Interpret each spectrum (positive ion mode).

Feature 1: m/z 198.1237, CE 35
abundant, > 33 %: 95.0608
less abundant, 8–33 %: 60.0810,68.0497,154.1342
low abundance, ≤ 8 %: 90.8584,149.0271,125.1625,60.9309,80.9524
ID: [M+H]+ of C9H15N3O2; best candidate, uncertain: Hercynine, C[N+](C)(C)C(Cc1cnc[nH]1)C(=O)[O-]. Likely class: Carboxylic acids and derivatives. Confidence 0.69. Elutes at 6.3 min.
Fragment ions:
m/z 154.1342 C8H16N3+ (loss of CO2)
m/z 95.0608 C5H7N2+
m/z 68.0497 C4H6N+
m/z 60.0810 C3H10N+
Ranked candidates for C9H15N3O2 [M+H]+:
Hercynine, C[N+](C)(C)C(Cc1cnc[nH]1)C(=O)[O-] 0.69
something else 0.31

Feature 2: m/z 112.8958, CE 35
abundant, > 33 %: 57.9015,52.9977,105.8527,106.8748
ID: Reads as inorganic or metal-containing ion. Confidence 0.65. Elutes at 6.6 min.

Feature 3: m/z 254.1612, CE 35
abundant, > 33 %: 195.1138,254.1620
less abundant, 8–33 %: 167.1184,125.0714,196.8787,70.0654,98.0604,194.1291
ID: Tentatively Verpacamide A, NC(N)=NCCCC1NC(=O)C2CCCN2C1=O or a related isomer (C11H19N5O2, [M+H]+). Likely class: Carboxylic acids and derivatives. Confidence 0.58. Elutes at 6.6 min.
Fragment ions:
m/z 254.1620 precursor
m/z 195.1138 C10H15N2O2+ (loss of CH5N3)
m/z 194.1291 C10H16N3O+ (loss of CH4N2O)
m/z 167.1184 C9H15N2O+ (loss of C2H5N3O)
m/z 125.0714 C6H9N2O+
m/z 98.0604 C5H8NO+
m/z 70.0654 C4H8N+
Ranked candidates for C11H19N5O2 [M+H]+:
Verpacamide A, NC(N)=NCCCC1NC(=O)C2CCCN2C1=O 0.58
something else 0.42

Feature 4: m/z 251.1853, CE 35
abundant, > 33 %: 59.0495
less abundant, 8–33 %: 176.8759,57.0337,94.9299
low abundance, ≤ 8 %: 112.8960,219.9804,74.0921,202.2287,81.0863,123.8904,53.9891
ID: [M+H]+ of C12H26O5; best candidate, uncertain: Tetrapropylene glycol, CC(O)COC(C)COC(C)COC(C)CO. This scan alone may not settle the call. Confidence 0.61. Elutes at 8.8 min.
Fragment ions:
m/z 59.0495 C3H7O+
m/z 57.0337 C3H5O+
Ranked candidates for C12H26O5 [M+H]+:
Tetrapropylene glycol, CC(O)COC(C)COC(C)COC(C)CO 0.61
CC(O)COC(C)COCC(C)OCC(C)O 0.06
CCC(O)OC(C)COCC(C)OC(O)CC 0.03
something else 0.30

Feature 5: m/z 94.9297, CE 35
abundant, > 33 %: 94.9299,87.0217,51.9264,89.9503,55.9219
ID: Reads as inorganic or metal-containing ion. Confidence 0.65. Elutes at 10.1 min.

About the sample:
Organism or sample type: Vibrio cholerae
Instrument: Thermo Fusion Orbitrap
This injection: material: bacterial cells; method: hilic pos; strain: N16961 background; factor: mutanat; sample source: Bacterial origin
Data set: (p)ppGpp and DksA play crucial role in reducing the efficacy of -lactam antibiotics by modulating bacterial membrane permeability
